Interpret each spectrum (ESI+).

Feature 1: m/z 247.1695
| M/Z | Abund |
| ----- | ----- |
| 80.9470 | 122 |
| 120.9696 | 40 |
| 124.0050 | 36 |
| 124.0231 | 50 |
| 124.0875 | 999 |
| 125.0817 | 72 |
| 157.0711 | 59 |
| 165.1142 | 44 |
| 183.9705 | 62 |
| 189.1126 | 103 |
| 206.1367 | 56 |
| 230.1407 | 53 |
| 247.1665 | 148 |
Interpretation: Tentative composition C12H19N6+. This scan alone may not settle the call. Observed at 7.0 min.
Peaks: 124.0875 C6H10N3+; 125.0817 C5H9N4+; 165.1142 C8H13N4+ loss of C4H6N2; 189.1126 C10H13N4+ loss of C2H6N2; 230.1407 C12H16N5+ loss of NH3; 247.1665 C12H19N6+ (precursor)

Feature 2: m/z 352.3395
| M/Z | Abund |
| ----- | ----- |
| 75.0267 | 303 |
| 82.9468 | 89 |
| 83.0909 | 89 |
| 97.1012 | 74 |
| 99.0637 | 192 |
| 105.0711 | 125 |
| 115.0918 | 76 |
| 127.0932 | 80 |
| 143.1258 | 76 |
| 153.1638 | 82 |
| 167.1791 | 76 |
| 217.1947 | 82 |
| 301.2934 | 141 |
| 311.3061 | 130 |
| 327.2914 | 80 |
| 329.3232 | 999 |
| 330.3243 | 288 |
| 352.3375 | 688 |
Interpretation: By mass alone: 97.1012 C7H13+. Observed at 6.8 min.

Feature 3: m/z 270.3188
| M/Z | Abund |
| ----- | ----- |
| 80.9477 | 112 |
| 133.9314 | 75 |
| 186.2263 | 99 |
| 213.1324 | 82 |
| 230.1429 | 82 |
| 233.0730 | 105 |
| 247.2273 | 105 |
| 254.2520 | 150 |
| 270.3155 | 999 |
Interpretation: Tentative composition C18H40N+. This scan alone may not settle the call. Observed at 6.6 min.

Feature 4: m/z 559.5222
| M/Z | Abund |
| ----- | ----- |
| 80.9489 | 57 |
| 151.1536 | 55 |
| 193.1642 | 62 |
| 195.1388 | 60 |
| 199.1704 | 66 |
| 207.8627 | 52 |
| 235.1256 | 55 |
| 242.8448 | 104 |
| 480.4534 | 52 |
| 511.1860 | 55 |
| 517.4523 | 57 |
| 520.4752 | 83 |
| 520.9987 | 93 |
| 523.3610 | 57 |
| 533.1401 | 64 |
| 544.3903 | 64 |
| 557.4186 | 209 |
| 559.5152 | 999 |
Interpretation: Tentative composition C34H68N2NaO2+. This ion alone may not settle the call. Observed at 6.0 min.

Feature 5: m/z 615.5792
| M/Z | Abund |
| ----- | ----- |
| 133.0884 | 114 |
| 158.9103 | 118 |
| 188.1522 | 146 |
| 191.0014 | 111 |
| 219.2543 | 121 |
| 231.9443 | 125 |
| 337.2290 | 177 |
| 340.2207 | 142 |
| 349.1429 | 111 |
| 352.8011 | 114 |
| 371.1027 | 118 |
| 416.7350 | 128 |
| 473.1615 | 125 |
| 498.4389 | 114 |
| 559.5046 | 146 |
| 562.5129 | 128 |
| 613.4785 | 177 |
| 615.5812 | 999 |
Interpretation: Tentative composition C38H76N2NaO2+. This ion alone may not settle the call. Some main peaks are unassigned, so the spectrum may be mixed. Observed at 6.2 min.

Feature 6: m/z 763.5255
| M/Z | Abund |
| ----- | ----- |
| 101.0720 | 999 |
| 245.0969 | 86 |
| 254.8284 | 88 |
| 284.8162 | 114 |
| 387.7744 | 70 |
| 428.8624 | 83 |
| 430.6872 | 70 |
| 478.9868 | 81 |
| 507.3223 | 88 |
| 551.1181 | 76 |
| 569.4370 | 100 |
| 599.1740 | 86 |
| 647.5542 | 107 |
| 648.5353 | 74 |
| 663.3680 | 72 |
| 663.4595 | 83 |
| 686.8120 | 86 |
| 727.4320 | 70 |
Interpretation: Tentative composition C42H77NaO8P+. This ion alone may not settle the call. Observed at 6.3 min.

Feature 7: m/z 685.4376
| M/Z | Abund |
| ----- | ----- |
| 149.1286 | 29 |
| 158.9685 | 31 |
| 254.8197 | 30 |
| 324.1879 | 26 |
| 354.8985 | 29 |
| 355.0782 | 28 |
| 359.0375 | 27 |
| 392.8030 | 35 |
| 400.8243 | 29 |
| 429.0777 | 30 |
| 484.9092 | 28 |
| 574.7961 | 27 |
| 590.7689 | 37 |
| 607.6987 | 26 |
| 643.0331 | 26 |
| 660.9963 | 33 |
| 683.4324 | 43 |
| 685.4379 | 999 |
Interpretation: Likely siloxane background ion. This scan alone may not settle the call. Observed at 7.2 min.

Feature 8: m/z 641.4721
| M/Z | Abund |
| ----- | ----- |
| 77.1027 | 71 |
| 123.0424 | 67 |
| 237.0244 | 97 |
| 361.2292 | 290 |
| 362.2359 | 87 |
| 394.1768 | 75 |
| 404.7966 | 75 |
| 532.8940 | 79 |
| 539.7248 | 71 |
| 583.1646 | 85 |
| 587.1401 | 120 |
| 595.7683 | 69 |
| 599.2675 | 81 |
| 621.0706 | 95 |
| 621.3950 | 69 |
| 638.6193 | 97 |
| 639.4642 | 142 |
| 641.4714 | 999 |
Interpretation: Tentative composition C40H65O6+. This scan alone may not settle the call. Observed at 6.0 min.

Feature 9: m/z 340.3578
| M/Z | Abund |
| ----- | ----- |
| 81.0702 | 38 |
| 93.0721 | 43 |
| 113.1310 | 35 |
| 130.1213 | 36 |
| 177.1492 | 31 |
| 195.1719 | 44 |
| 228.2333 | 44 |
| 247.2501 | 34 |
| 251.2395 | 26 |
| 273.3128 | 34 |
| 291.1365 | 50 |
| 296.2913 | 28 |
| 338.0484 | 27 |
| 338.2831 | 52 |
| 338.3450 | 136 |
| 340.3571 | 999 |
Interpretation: Tentative composition C22H46NO+. This scan alone may not settle the call. Observed at 6.3 min.

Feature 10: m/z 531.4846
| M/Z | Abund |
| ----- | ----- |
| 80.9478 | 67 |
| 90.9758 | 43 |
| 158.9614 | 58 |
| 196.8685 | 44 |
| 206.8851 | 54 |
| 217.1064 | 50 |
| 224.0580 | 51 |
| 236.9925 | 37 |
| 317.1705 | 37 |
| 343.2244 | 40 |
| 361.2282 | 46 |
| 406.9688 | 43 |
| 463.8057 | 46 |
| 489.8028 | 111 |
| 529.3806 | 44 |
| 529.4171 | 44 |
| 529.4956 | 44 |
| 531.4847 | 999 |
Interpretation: The ion is C32H64N2NaO2+. This ion alone may not settle the call. Observed at 7.1 min.

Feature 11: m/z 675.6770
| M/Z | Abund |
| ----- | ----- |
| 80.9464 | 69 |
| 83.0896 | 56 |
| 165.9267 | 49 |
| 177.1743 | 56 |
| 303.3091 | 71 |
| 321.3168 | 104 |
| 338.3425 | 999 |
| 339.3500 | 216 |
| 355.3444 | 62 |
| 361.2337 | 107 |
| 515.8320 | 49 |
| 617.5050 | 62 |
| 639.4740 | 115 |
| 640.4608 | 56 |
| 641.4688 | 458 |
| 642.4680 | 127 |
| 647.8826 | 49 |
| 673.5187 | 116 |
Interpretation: The ion is C44H87N2O2+. This scan alone may not settle the call. Observed at 6.0 min.
Peaks: 321.3168 C22H41O+; 338.3425 C22H44NO+

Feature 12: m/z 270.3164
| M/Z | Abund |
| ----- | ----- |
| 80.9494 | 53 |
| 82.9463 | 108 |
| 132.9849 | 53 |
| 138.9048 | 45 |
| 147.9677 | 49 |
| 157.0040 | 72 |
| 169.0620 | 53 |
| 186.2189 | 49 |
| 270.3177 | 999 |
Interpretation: Tentative composition C18H40N+. Observed at 7.2 min.

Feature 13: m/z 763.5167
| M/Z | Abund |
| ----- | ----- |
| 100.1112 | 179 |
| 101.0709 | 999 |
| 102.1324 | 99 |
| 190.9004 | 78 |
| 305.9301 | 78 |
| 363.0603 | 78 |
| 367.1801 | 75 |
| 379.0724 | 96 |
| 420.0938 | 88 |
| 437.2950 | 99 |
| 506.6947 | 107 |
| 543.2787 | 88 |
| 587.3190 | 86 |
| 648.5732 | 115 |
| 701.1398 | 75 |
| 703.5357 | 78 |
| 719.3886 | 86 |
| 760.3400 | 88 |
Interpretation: Tentative composition C42H77NaO8P+. This ion alone may not settle the call. Some main peaks are unassigned, so the spectrum may be mixed. Observed at 6.3 min.

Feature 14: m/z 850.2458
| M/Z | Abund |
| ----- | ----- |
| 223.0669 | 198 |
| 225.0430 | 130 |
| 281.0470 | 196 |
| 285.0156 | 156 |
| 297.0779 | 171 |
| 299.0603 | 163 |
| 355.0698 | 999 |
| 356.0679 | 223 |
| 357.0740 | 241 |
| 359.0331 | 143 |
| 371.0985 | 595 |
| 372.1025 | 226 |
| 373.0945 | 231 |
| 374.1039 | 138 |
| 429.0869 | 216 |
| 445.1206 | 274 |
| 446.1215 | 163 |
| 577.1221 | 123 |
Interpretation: Likely siloxane background ion. This scan alone may not settle the call. Observed at 6.8 min.

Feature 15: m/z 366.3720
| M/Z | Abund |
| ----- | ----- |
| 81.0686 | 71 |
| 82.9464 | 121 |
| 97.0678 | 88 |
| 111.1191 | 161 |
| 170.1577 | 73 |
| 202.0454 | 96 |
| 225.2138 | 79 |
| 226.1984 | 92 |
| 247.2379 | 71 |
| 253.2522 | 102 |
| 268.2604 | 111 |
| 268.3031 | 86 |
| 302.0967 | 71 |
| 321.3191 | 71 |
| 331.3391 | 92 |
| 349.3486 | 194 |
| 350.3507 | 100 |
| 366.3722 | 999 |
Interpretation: Tentative composition C24H48NO+. This scan alone may not settle the call. Observed at 6.3 min.

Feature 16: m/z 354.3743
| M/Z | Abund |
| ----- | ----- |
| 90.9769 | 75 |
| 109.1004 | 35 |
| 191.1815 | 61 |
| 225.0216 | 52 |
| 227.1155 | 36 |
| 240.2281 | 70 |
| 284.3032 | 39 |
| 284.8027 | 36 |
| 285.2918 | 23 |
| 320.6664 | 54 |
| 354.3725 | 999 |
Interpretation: Tentative composition C23H48NO+. This scan alone may not settle the call. Observed at 6.2 min.

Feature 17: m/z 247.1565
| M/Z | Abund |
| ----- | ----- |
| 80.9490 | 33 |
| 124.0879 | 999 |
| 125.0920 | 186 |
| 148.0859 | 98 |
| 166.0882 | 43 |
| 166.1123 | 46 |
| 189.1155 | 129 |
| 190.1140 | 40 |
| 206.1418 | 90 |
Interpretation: Candidate ion formulas, none certain: C13H19N4O+ 0.08. Observed at 7.3 min.

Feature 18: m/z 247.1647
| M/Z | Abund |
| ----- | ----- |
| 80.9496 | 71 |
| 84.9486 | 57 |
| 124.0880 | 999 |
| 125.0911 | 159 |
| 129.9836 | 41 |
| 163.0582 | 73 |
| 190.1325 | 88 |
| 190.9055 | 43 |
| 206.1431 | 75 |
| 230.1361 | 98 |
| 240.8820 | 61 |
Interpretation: Tentative composition C12H19N6+. This scan alone may not settle the call. Observed at 6.2 min.
Peaks: 124.0880 C6H10N3+; 190.1325 C11H16N3+ loss of CH3N3

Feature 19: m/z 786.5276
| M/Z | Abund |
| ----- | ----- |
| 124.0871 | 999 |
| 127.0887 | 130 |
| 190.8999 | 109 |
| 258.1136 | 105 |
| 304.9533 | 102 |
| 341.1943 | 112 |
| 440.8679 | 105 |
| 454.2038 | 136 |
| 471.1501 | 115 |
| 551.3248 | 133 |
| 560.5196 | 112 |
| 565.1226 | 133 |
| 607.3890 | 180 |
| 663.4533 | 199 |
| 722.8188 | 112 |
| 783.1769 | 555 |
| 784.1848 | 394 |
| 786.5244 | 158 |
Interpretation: Tentative composition C42H77NO10P+. This scan alone may not settle the call. Observed at 6.4 min.

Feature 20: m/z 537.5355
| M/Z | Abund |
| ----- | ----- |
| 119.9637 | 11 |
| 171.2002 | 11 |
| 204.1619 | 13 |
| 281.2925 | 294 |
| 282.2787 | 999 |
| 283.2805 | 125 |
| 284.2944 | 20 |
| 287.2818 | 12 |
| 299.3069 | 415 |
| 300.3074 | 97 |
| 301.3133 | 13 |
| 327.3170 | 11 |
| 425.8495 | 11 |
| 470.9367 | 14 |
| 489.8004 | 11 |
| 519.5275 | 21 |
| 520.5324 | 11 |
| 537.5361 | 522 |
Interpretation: [M+H]+ of C34H68N2O2; a weak lead is N-[2-(hexadecanoylamino)ethyl]hexadecanamide, CCCCCCCCCCCCCCCC(=O)NCCNC(=O)CCCCCCCCCCCCCCC or something close to it. Class: Fatty Acyls. Observed at 6.1 min.
Peaks: 281.2925 C18H37N2+; 282.2787 C18H36NO+; 299.3069 C18H39N2O+; 537.5361 C34H69N2O2+ (precursor)
Chance of each structure for C34H68N2O2 [M+H]+: N-[2-(hexadecanoylamino)ethyl]hexadecanamide, CCCCCCCCCCCCCCCC(=O)NCCNC(=O)CCCCCCCCCCCCCCC (0.68); something else (0.32)

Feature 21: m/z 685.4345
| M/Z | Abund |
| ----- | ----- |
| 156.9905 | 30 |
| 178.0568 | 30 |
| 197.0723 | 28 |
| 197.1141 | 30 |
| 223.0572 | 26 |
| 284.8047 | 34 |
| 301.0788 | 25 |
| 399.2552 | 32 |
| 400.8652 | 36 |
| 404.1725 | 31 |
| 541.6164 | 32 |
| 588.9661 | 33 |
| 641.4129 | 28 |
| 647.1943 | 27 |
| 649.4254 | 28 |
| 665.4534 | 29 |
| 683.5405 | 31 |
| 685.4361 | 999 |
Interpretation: The ion is C42H63NaO4P+. This ion alone may not settle the call. Observed at 6.3 min.

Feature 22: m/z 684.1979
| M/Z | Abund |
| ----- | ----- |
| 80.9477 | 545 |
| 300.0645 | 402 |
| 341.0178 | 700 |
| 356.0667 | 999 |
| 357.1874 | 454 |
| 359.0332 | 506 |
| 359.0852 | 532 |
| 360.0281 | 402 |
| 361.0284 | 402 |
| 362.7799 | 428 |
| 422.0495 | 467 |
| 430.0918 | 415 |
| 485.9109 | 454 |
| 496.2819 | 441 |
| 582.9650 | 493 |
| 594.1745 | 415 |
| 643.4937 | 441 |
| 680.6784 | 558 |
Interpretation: Likely siloxane background ion. This scan alone may not settle the call. Observed at 7.2 min.

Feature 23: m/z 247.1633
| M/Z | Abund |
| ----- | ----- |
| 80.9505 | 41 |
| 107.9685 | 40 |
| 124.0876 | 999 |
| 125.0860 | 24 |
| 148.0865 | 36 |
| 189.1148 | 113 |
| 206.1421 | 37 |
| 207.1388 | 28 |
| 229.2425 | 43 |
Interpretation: Tentative composition C12H19N6+. Observed at 6.7 min.
Peaks: 124.0876 C6H10N3+; 189.1148 C10H13N4+ loss of C2H6N2

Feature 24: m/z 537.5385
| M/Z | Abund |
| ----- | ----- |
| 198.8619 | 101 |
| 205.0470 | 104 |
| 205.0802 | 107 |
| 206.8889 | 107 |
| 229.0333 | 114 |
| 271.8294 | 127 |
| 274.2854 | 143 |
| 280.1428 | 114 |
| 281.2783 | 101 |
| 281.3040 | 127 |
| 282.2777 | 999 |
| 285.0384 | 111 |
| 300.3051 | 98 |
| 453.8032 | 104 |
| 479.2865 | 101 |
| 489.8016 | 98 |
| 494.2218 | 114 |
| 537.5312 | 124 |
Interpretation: Tentative composition C34H69N2O2+. Observed at 6.8 min.

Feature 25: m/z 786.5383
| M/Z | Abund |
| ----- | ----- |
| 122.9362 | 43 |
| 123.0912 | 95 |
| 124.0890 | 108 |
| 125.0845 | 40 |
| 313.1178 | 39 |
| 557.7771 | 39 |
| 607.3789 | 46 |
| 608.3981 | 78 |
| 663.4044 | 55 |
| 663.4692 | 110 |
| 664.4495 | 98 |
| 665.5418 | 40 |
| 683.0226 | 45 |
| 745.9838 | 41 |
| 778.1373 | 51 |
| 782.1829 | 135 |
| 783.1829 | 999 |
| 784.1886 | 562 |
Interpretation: Tentative composition C42H77NO10P+. This scan alone may not settle the call. Some main peaks are unassigned, so the spectrum may be mixed. Observed at 6.4 min.

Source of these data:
Species: Homo sapiens
Instrument: maXis
Preparation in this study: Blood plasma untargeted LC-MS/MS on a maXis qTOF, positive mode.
Sample metadata: material: blood plasma; time: 240 min after dosing; clinical group: before antibiotics; method: LC-MS/MS positive mode maXis; treatment: probe drugs (omeprazole, dextromethorphan, caffeine, midazolam)
Data set: INN - Drug Metabolism Blood
